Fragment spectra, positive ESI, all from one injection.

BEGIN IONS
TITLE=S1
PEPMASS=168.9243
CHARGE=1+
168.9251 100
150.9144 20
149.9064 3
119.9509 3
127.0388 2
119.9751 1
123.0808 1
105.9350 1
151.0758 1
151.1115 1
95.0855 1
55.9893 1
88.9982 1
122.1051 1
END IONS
Reads as iron adduct ion (FeCH5O4S+). RT 208 s.

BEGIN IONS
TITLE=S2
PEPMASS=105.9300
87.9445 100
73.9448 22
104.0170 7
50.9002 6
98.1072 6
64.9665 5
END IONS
Likely inorganic or metal-containing ion. This scan alone may not settle the call. RT 197 s.

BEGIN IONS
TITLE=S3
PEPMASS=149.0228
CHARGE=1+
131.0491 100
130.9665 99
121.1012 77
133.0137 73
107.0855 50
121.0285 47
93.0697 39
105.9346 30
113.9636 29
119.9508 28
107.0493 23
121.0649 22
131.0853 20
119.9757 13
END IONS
Best ion formula, uncertain: C8H5O3+. This spectrum alone may not be enough to confirm it. Much of the strong signal is not assigned to this ion. RT 237 s.

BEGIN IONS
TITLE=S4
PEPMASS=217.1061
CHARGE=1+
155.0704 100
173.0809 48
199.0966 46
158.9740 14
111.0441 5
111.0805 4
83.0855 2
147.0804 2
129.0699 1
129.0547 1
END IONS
Best ion formula, uncertain: C10H17O5+. This spectrum alone may not be enough to confirm it. RT 231 s.
Structure candidates, most likely first: Lactone G (AA-DEG), O=C1CCCCC(=O)OCCOCCO1 as [M+H]+, p=0.27; bis(2-hydroxyethyl) hexanedioate, O=C(CCCCC(=O)OCCO)OCCO as [M+H-H2O]+, p=0.07; 6-[2-(2-hydroxyethoxy)ethoxy]-6-oxohexanoic acid, O=C(O)CCCCC(=O)OCCOCCO as [M+H-H2O]+, p=0.07; not listed, p=0.59
Assigned peaks: 111.0441 = C6H7O2+ (C4H10O3 lost); 111.0805 = C7H11O+ (C3H6O4 lost); 155.0704 = C8H11O3+ (C2H6O2 lost); 173.0809 = C8H13O4+ (C2H4O lost); 199.0966 = C10H15O4+ (H2O lost)

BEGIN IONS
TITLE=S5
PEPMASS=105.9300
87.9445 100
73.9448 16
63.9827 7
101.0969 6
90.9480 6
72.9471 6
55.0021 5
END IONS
Likely inorganic or metal-containing ion. This scan alone may not settle the call. RT 229 s.

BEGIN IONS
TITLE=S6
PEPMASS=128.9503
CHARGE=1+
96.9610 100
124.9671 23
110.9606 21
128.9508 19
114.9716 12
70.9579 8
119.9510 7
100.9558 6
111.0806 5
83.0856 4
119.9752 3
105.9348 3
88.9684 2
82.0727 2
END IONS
Likely inorganic or metal-containing ion. RT 229 s.

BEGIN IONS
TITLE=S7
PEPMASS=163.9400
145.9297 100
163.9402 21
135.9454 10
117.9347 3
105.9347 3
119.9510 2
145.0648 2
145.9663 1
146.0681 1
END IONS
Likely inorganic or metal-containing ion. RT 226 s.

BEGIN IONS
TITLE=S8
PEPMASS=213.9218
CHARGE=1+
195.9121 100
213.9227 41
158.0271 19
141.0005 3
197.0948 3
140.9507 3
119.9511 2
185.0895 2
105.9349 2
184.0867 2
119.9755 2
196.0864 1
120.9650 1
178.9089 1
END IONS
Likely formula C5H2Cl3NO2 ([M+H]+, ion C5H3Cl3NO2+). RT 225 s.
Structure candidates for C5H2Cl3NO2 [M+H]+, most likely first: 3,4,5-trichloro-1H-pyrrole-2-carboxylic acid, O=C(O)c1[nH]c(Cl)c(Cl)c1Cl, p=0.47; 1,4,5-trichloropyrrole-2-carboxylic acid, O=C(O)c1cc(Cl)c(Cl)n1Cl, p=0.04; O=C(O)c1c(Cl)[nH]c(Cl)c1Cl (in silico), p=0.03; not listed, p=0.46
Assigned peaks: 195.9121 = C5HCl3NO+ (H2O lost); 213.9227 = C5H3Cl3NO2+ (precursor)

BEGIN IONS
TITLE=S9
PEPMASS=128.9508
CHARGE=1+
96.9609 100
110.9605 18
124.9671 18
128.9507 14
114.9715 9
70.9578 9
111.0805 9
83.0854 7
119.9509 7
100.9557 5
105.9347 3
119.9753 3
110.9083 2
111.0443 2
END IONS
Likely inorganic or metal-containing ion. RT 198 s.

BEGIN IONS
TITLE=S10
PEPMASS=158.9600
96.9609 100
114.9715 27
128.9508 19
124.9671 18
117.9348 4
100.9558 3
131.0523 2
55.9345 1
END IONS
Likely inorganic or metal-containing ion. RT 240 s.

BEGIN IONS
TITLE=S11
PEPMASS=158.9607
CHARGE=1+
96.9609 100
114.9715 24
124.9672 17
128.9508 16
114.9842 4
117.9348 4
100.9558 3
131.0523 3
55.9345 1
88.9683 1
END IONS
Likely inorganic or metal-containing ion. RT 210 s.

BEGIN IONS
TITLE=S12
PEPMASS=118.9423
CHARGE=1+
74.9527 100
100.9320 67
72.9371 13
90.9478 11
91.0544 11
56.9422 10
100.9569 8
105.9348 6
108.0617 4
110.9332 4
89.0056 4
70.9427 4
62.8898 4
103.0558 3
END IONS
Likely inorganic or metal-containing ion. RT 213 s.

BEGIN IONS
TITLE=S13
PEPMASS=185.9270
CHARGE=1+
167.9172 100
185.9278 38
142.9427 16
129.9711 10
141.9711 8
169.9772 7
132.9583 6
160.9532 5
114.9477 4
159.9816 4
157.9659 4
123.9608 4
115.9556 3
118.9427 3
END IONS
Likely inorganic or metal-containing ion. RT 224 s.

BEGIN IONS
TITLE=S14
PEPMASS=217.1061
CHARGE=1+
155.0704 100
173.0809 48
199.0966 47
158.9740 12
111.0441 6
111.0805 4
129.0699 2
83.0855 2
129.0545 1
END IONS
Best ion formula, uncertain: C10H17O5+. This spectrum alone may not be enough to confirm it. RT 195 s.
Structure candidates, most likely first: bis(2-hydroxyethyl) hexanedioate, O=C(CCCCC(=O)OCCO)OCCO as [M+H-H2O]+, p=0.09; Lactone G (AA-DEG), O=C1CCCCC(=O)OCCOCCO1 as [M+H]+, p=0.09; 6-[2-(2-hydroxyethoxy)ethoxy]-6-oxohexanoic acid, O=C(O)CCCCC(=O)OCCOCCO as [M+H-H2O]+, p=0.06; not listed, p=0.76
Assigned peaks: 111.0441 = C6H7O2+ (C4H10O3 lost); 155.0704 = C8H11O3+ (C2H6O2 lost); 173.0809 = C8H13O4+ (C2H4O lost); 199.0966 = C10H15O4+ (H2O lost)

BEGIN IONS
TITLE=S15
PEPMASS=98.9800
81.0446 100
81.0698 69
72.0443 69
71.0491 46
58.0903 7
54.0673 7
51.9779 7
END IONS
No confident match or formula. RT 199 s.

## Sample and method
Source given for the study: environmental samples
Mass spectrometer: LTQ Orbitrap Velos Pro
Time: day 0
Setting: Laurel stream
Material: stream water
Microcosm type: abiotic
Treatment: DBNPA biocide
Health: hydraulic fracturing impacted
Study: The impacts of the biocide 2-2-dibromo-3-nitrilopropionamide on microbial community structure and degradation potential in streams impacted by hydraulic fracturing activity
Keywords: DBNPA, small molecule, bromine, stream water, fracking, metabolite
